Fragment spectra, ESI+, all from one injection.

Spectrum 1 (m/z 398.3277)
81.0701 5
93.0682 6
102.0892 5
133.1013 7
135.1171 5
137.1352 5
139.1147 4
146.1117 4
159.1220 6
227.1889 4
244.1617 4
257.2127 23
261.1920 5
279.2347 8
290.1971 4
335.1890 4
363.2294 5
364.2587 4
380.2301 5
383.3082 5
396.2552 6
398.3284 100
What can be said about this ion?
Tentative composition C23H44NO4+. It comes off at 347 s.

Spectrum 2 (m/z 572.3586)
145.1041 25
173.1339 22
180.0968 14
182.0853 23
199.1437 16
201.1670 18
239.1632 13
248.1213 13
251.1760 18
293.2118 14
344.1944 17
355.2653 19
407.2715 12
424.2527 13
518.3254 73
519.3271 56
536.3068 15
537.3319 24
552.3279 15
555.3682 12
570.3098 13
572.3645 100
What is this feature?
Tentative composition C33H50NO7+. This scan alone may not settle the call. (p = 0.81). It comes off at 323 s.
Ranked candidates for C33H49NO7 [M+H]+: Tyr-CA, CC(CCC(=O)NC(Cc1ccc(O)cc1)C(=O)O)C1CCC2C3C(O)CC4CC(O)CCC4(C)C3CC(O)C12C, p=0.10; other, p=0.90
Assigned peaks: 572.3645 C33H50NO7+ (precursor); 518.3254 C33H44NO4+; 424.2527 C26H34NO4+; 355.2653 C24H35O2+; 293.2118 C18H29O3+; 201.1670 C15H21+; 173.1339 C13H17+

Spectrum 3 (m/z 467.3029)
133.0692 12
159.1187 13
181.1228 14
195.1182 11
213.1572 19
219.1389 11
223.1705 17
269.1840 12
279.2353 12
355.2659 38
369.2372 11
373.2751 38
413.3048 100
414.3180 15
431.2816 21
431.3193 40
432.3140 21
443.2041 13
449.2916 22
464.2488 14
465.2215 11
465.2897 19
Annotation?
Tentative composition C26H43O7+. This spectrum alone may not be enough to confirm it. It comes off at 348 s.

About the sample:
Source: Mus musculus
MS platform: maXis
Study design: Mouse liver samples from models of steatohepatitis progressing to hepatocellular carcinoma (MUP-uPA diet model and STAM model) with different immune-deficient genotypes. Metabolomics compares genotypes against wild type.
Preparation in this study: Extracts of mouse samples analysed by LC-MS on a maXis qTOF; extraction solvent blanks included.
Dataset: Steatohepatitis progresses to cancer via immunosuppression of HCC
